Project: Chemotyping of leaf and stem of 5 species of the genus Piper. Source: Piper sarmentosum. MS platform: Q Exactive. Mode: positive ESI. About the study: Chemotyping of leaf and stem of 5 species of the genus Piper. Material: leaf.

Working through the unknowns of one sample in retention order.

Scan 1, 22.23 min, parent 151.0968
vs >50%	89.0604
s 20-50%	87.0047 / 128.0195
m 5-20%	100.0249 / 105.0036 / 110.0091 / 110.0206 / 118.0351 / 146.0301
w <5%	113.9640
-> [M+H]+ of C6H14O4, probably Triethylene glycol, OCCOCCOCCO. Class: Organooxygen compounds.
Possible structures for C6H14O4 [M+H]+ (probability): Triethylene glycol, OCCOCCOCCO, p=0.79; something else, p=0.21
Peaks: 89.0604 = C4H9O2+ (*CCOCCO)

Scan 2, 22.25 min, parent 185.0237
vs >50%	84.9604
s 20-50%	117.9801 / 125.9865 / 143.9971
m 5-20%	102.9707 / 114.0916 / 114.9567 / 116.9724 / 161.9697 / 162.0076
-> Reads as inorganic or metal-containing ion.

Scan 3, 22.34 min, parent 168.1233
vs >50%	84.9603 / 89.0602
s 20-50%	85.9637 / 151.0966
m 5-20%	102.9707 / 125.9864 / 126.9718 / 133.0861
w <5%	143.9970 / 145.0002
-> Ion C6H18NO4+, likely [M+NH4]+ of C6H14O4; structure open. Some main peaks are unassigned, so the spectrum may be mixed.

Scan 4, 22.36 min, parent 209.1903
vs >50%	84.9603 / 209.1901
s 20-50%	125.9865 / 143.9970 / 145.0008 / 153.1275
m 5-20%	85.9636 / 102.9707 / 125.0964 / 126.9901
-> Ion formula C14H25O+; adduct and structure open. Some main peaks are unassigned, so the spectrum may be mixed.

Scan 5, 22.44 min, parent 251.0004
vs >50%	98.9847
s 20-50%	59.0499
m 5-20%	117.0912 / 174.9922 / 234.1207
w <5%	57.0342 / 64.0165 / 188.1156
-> Reads as inorganic or metal-containing ion. This scan alone may not settle the call.

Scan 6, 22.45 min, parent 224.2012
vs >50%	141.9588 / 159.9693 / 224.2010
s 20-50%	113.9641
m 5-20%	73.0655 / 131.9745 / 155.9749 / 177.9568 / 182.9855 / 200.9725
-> Ion formula C14H26NO+; adduct and structure open. Some main peaks are unassigned, so the spectrum may be mixed.

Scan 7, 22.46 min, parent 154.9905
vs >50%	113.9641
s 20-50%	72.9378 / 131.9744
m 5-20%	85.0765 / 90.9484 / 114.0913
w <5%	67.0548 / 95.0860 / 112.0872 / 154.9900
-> Probably not a sample metabolite as such: iron adduct ion, FeC4H7N2O+.

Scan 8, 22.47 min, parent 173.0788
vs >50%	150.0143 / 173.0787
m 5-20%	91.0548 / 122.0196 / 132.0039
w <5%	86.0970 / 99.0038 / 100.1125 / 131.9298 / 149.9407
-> Ion formula C6H14NaO4+; adduct and structure open. This ion alone may not settle the call. Some main peaks are unassigned, so the spectrum may be mixed.

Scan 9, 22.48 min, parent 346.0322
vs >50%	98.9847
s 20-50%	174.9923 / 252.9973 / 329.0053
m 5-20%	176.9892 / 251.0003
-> Ion formula C9H22Cl3NO4P+; adduct and structure open. The selected precursor is its M+2 isotope peak.

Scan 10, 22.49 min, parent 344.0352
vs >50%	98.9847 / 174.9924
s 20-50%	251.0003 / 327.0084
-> Ion C9H22Cl3NO4P+, likely [M+NH4]+ of C9H18Cl3O4P; structure open. Class: Organic phosphoric acids and derivatives.
Possible structures for C9H18Cl3O4P [M+NH4]+ (probability): Tris(1-chloro-2-propyl)phosphate, CC(CCl)OP(=O)(OC(C)CCl)OC(C)CCl, p=0.30; Tris(3-chloropropyl) phosphate, O=P(OCCCCl)(OCCCCl)OCCCCl, p=0.07; Tris(2-chloropropyl) phosphate, CC(Cl)COP(=O)(OCC(C)Cl)OCC(C)Cl, p=0.05; bis(1-chloropropan-2-yl) 2-chloropropyl phosphate, CC(Cl)COP(=O)(OC(C)CCl)OC(C)CCl, p=0.04; something else, p=0.54
Peaks: 327.0084 = C9H19Cl3O4P+ loss of NH3

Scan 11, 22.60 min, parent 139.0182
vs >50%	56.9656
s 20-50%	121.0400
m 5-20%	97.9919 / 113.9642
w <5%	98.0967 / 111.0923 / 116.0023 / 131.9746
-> Probably not a sample metabolite as such: calcium adduct ion, CaC4H7N2O+.

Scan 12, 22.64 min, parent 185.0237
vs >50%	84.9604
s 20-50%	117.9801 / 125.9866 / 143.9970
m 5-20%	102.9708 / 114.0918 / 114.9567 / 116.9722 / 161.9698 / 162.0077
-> Reads as inorganic or metal-containing ion.

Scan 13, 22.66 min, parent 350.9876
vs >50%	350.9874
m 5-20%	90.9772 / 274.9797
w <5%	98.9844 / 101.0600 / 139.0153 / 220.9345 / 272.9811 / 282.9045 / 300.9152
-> Ion formula probably C9H18Cl3NaO4P+. The selected precursor is its M+2 isotope peak.

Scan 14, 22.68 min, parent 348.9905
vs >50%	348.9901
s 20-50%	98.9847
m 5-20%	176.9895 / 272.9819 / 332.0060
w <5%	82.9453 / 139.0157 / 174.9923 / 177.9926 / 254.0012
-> Ion formula C9H18Cl3NaO4P+; adduct and structure open.

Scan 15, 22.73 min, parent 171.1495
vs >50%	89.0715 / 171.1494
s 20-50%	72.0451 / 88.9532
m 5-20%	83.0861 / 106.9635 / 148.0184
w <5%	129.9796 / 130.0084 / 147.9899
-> Tentatively 3-Cyclohexyl-1,1-dimethylurea, CN(C)C(=O)NC1CCCCC1 (C9H18N2O, [M+H]+).
Possible structures for C9H18N2O [M+H]+ (probability): 3-Cyclohexyl-1,1-dimethylurea, CN(C)C(=O)NC1CCCCC1, p=0.52; something else, p=0.48
Peaks: 171.1494 = C9H19N2O+ (precursor); 89.0715 = C3H9N2O+ loss of C6H10; 83.0861 = C6H11+ loss of C3H8N2O; 72.0451 = C3H6NO+ loss of C6H13N

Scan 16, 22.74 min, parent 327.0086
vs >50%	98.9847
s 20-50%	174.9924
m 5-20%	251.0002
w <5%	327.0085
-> Ion formula probably C9H19Cl3O4P+.

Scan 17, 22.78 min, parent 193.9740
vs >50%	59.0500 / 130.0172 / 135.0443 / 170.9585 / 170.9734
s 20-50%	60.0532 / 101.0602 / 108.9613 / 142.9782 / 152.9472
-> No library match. No confident formula.

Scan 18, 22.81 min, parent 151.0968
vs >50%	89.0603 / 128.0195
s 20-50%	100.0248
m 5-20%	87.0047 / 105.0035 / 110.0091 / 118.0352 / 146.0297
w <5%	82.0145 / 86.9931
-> [M+H]+ of C6H14O4, probably Triethylene glycol, OCCOCCOCCO. Class: Organooxygen compounds.
Possible structures for C6H14O4 [M+H]+ (probability): Triethylene glycol, OCCOCCOCCO, p=0.80; something else, p=0.20
Peaks: 89.0603 = C4H9O2+ (*CCOCCO)

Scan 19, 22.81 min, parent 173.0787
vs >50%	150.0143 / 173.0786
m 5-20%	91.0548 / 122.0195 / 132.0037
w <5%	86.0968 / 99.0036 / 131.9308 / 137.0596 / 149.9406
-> Ion formula C6H14NaO4+; adduct and structure open. This ion alone may not settle the call. Some main peaks are unassigned, so the spectrum may be mixed.

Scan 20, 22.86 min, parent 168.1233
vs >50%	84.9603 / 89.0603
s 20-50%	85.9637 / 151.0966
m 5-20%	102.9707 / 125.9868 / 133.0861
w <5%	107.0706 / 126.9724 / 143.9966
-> Ion C6H18NO4+, likely [M+NH4]+ of C6H14O4; structure open. Some main peaks are unassigned, so the spectrum may be mixed.

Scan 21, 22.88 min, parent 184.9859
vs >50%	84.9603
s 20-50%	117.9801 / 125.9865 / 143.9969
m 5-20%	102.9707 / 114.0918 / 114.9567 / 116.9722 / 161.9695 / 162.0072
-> Reads as inorganic or metal-containing ion.

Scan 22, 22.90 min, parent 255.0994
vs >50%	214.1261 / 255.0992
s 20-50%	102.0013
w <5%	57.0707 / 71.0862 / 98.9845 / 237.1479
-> Ion formula C14H16NaO3+; adduct and structure open. This ion alone may not settle the call.

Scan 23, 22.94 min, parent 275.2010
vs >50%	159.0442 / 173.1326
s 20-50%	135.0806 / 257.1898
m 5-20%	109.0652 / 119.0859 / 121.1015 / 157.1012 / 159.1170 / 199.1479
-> Ion formula C18H27O2+; adduct and structure open. Class: Prenol lipids.
Peaks: 257.1898 = C18H25O+ loss of H2O; 199.1479 = C15H19+ loss of C3H8O2; 173.1326 = C13H17+; 159.1170 = C12H15+; 157.1012 = C12H13+; 135.0806 = C9H11O+; 121.1015 = C9H13+; 119.0859 = C9H11+; 109.0652 = C7H9O+

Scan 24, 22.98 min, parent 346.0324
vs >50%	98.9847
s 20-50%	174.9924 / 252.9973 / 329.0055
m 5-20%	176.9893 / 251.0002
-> Ion formula probably C9H22Cl3NO4P+. The selected precursor is its M+2 isotope peak.

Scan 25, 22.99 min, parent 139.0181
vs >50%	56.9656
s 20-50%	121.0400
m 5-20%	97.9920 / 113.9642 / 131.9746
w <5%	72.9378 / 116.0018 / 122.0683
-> Probably not a sample metabolite as such: calcium adduct ion, CaC4H7N2O+.

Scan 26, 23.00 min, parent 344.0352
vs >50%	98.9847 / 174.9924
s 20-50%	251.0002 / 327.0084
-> Ion C9H22Cl3NO4P+, likely [M+NH4]+ of C9H18Cl3O4P; structure open. Class: Organic phosphoric acids and derivatives.
Possible structures for C9H18Cl3O4P [M+NH4]+ (probability): Tris(1-chloro-2-propyl)phosphate, CC(CCl)OP(=O)(OC(C)CCl)OC(C)CCl, p=0.30; Tris(3-chloropropyl) phosphate, O=P(OCCCCl)(OCCCCl)OCCCCl, p=0.07; Tris(2-chloropropyl) phosphate, CC(Cl)COP(=O)(OCC(C)Cl)OCC(C)Cl, p=0.05; bis(1-chloropropan-2-yl) 2-chloropropyl phosphate, CC(Cl)COP(=O)(OC(C)CCl)OC(C)CCl, p=0.04; something else, p=0.54
Peaks: 327.0084 = C9H19Cl3O4P+ loss of NH3

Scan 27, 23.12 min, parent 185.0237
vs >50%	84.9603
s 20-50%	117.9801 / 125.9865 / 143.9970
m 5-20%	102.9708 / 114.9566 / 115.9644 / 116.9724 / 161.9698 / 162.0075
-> Reads as inorganic or metal-containing ion.

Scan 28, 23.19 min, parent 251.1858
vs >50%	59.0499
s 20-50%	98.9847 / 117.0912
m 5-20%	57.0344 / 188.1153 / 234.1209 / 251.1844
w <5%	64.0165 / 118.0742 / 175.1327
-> [M+H]+ of C12H26O5; a weak lead is Tetrapropylene glycol, CC(O)COC(C)COC(C)COC(C)CO or something close to it. Class: Organooxygen compounds.
Possible structures for C12H26O5 [M+H]+ (probability): Tetrapropylene glycol, CC(O)COC(C)COC(C)COC(C)CO, p=0.46; CC(O)COCC(C)OC(C)COCC(C)O, p=0.07; 1-[2-[2-(2-hydroxypropoxy)propoxy]propoxy]propan-2-ol, CC(O)COCC(C)OCC(C)OCC(C)O, p=0.06; 3-[3-[3-(3-hydroxypropoxy)propoxy]propoxy]propan-1-ol, OCCCOCCCOCCCOCCCO, p=0.04; something else, p=0.37
Peaks: 251.1844 = C12H27O5+ (precursor); 175.1327 = C9H19O3+ loss of C3H8O2; 117.0912 = C6H13O2+; 59.0499 = C3H7O+; 57.0344 = C3H5O+

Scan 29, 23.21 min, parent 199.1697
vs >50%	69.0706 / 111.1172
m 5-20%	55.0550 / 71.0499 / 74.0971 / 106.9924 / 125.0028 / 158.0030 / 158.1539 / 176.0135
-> Ion C12H23O2+, likely [M+H]+ of C12H22O2; structure open.
Peaks: 111.1172 = C8H15+ loss of C4H8O2; 71.0499 = C4H7O+; 69.0706 = C5H9+; 55.0550 = C4H7+

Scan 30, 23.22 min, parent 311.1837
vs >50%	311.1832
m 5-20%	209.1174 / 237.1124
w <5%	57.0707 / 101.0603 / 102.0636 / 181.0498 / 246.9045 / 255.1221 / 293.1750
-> Ion formula probably C15H28NaO5+. This ion alone may not settle the call.

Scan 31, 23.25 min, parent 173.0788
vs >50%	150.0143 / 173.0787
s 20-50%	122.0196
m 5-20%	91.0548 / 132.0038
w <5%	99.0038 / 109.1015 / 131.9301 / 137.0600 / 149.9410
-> Ion formula C6H14NaO4+; adduct and structure open. This ion alone may not settle the call. Some main peaks are unassigned, so the spectrum may be mixed.

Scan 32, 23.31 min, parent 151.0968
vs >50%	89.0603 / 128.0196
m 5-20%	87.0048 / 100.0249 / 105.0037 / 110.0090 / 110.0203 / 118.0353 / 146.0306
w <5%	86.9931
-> [M+H]+ of C6H14O4, probably Triethylene glycol, OCCOCCOCCO.
Possible structures for C6H14O4 [M+H]+ (probability): Triethylene glycol, OCCOCCOCCO, p=0.80; something else, p=0.20
Peaks: 89.0603 = C4H9O2+ (*CCOCCO)

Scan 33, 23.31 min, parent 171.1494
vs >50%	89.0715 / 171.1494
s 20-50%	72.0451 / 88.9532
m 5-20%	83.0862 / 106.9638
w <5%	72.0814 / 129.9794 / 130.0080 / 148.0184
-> Tentatively 3-Cyclohexyl-1,1-dimethylurea, CN(C)C(=O)NC1CCCCC1 (C9H18N2O, [M+H]+).
Possible structures for C9H18N2O [M+H]+ (probability): 3-Cyclohexyl-1,1-dimethylurea, CN(C)C(=O)NC1CCCCC1, p=0.52; something else, p=0.48
Peaks: 171.1494 = C9H19N2O+ (precursor); 89.0715 = C3H9N2O+ loss of C6H10; 83.0862 = C6H11+ loss of C3H8N2O; 72.0814 = C4H10N+ loss of C5H9NO; 72.0451 = C3H6NO+ loss of C6H13N

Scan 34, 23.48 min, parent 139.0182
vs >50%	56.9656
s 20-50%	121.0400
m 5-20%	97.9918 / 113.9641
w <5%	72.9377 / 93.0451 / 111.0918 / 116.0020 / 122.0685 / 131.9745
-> Probably not a sample metabolite as such: calcium adduct ion, CaC4H7N2O+.
